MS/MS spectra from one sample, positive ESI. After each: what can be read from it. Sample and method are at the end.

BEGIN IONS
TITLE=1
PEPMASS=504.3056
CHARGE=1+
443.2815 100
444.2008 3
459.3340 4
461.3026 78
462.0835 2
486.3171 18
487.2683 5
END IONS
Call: Composition C23H48NNaO7P+; not identified further. A better scan would help confirm this. Retention 23.1 min.

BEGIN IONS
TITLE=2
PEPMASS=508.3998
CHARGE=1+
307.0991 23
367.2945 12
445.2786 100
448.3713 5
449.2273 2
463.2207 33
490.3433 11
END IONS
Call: Ion formula probably C30H54NO5+. A better scan would help confirm this. Some main peaks are unassigned, so the spectrum may be mixed. Retention 23.4 min.

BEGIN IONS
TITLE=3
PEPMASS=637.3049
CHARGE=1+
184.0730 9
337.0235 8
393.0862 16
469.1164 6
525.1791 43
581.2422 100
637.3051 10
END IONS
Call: Mass differences fit C4H8 to 581.2422. Candidate ion formulas, none certain: C27H50NaO15+, score 0.25. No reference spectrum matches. Retention 23.4 min.

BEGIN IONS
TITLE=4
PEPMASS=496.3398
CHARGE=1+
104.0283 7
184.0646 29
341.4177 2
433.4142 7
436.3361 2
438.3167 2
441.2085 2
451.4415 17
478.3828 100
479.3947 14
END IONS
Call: Ion formula probably C24H51NO7P+. Some main peaks are unassigned, so the spectrum may be mixed. Retention 23.5 min.

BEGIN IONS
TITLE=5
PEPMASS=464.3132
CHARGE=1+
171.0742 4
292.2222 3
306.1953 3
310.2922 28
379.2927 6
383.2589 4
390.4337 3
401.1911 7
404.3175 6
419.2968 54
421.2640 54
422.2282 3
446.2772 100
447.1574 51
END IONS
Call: Composition C23H47NO6P+; not identified further. A better scan would help confirm this. Some main peaks are unassigned, so the spectrum may be mixed. Retention 23.5 min.

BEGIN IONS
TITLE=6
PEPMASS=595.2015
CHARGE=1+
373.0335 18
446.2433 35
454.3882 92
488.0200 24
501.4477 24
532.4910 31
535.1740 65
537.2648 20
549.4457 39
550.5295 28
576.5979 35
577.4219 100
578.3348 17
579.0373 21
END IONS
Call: Ion formula probably C28H35O14+. Some main peaks are unassigned, so the spectrum may be mixed. Retention 23.6 min.

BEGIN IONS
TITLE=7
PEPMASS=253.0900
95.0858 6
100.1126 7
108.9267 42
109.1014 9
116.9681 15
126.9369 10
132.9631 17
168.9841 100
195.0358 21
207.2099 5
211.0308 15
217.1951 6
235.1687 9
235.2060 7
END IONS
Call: Low-mass fragments fit 109.1014 C8H13+, 95.0858 C7H11+. No confident formula. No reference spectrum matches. Retention 23.6 min.

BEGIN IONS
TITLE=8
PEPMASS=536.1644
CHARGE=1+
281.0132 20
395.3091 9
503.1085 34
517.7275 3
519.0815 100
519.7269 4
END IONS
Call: Likely siloxane background ion. A better scan would help confirm this. Retention 23.6 min.

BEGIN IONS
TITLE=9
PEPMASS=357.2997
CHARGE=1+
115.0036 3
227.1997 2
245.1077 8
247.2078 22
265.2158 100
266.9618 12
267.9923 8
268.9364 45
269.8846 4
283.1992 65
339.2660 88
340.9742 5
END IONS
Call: Composition C21H41O4+; not identified further. A better scan would help confirm this. Some main peaks are unassigned, so the spectrum may be mixed. Retention 23.6 min.

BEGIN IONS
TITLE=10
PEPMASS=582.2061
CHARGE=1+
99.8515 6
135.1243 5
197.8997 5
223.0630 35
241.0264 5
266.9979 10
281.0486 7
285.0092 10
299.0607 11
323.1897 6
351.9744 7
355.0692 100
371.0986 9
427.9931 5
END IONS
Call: Likely siloxane background ion. Retention 23.7 min.

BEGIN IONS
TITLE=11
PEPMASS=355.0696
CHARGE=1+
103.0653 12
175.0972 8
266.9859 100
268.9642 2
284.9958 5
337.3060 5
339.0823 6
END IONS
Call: Likely siloxane background ion. A better scan would help confirm this. Retention 23.7 min.

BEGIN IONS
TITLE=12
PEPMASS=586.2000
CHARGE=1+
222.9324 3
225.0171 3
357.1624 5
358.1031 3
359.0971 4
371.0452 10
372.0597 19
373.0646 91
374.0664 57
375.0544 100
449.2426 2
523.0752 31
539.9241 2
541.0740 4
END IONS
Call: Candidate ion formulas, none certain: C30H37NO7PS+, score 0.25; C32H32N3O6S+, score 0.08. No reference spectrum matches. Retention 23.7 min.

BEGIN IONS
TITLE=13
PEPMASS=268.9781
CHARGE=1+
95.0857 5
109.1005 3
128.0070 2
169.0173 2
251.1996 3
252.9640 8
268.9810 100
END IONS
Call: No confident formula. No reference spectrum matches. Retention 23.7 min.

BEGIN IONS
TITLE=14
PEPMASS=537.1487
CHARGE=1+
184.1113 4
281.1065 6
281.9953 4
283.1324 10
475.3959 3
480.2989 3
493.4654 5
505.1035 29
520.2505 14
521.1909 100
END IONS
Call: Likely siloxane background ion. A better scan would help confirm this. Retention 23.8 min.

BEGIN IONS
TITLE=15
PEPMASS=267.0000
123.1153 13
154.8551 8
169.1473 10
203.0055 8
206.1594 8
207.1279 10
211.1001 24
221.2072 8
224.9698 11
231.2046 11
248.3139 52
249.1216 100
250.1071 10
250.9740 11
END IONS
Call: Likely inorganic or metal-containing ion. A better scan would help confirm this. Retention 23.8 min.

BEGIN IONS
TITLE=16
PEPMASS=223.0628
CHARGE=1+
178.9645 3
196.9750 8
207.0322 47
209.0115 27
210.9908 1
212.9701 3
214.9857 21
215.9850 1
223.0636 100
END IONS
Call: Likely siloxane background ion. Retention 23.8 min.

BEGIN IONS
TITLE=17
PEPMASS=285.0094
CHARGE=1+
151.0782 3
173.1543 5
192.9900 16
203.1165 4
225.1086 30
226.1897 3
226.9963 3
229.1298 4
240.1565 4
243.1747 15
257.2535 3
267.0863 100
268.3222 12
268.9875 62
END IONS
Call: Likely inorganic or metal-containing ion. A better scan would help confirm this. Retention 23.9 min.

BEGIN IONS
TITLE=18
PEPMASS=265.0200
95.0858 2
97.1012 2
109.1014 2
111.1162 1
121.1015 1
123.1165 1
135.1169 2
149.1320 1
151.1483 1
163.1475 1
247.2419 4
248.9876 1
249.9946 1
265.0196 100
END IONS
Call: No confident formula. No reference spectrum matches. Retention 24.0 min.

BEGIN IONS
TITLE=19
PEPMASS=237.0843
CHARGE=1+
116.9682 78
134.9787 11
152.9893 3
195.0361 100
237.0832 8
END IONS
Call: Probably not a sample metabolite as such: calcium adduct ion, CaC8H21O3S+. Retention 24.0 min.

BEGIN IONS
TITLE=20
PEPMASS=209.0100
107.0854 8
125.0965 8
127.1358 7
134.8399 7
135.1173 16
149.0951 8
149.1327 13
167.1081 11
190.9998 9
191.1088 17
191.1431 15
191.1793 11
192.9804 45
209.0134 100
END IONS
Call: Mass differences fit H2O to 190.9998. No confident formula. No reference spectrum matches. Retention 24.1 min.

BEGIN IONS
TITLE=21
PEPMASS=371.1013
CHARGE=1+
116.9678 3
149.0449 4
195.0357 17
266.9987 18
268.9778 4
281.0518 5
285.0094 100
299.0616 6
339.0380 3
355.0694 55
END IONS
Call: Likely siloxane background ion. Retention 24.2 min.

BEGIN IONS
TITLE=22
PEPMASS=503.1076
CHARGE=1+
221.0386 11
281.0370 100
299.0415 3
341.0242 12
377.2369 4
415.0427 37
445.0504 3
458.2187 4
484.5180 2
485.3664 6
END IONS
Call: Likely siloxane background ion. A better scan would help confirm this. Retention 24.2 min.

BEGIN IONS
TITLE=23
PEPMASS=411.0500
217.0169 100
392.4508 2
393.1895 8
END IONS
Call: Candidate ion formulas, none certain: C19H16NaO7S+, score 0.30. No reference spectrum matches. Retention 24.4 min.

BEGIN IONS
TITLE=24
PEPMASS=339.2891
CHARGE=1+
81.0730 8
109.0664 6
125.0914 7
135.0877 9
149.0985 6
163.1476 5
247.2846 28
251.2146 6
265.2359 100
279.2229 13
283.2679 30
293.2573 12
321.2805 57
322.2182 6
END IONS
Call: Composition C21H39O3+; not identified further. A better scan would help confirm this. Some main peaks are unassigned, so the spectrum may be mixed. Retention 24.5 min.

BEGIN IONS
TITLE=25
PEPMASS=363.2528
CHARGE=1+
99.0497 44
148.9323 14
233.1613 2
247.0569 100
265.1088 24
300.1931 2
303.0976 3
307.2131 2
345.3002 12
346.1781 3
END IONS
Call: Composition C22H35O4+; not identified further. A better scan would help confirm this. Some main peaks are unassigned, so the spectrum may be mixed. Retention 24.7 min.

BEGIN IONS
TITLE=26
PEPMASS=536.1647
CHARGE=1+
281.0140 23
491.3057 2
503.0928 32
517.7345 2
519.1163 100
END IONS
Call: Likely siloxane background ion. A better scan would help confirm this. Retention 24.7 min.

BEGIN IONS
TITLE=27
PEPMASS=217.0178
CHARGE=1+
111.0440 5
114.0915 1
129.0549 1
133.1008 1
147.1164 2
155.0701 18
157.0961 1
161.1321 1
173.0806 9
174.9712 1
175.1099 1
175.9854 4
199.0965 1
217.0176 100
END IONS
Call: Low-mass fragments fit 129.0549 C6H9O3+, 111.0440 C6H7O2+. No confident formula. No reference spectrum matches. Retention 24.9 min.

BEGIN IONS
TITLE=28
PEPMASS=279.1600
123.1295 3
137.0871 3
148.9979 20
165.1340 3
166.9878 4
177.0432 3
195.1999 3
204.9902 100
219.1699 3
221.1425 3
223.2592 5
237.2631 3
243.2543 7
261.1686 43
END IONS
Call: Composition C16H23O4+; not identified further. A better scan would help confirm this. Some main peaks are unassigned, so the spectrum may be mixed. Retention 25.0 min.

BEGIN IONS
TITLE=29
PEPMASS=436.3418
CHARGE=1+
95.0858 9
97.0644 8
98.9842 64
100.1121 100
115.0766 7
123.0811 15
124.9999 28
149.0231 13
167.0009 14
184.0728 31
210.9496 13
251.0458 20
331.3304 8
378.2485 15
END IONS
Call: Low-mass fragments fit 123.0811 C8H11O+, 100.1121 C6H14N+, 95.0858 C7H11+. No confident formula. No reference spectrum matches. Retention 25.1 min.

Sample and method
Species: Mus musculus
Mass spectrometer: LTQ Orbitrap Velos
Preparation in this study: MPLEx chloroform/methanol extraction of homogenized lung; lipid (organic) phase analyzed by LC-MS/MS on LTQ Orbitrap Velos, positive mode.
Time: 4 days
Method: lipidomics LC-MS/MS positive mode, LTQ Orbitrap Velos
Material: lung
Data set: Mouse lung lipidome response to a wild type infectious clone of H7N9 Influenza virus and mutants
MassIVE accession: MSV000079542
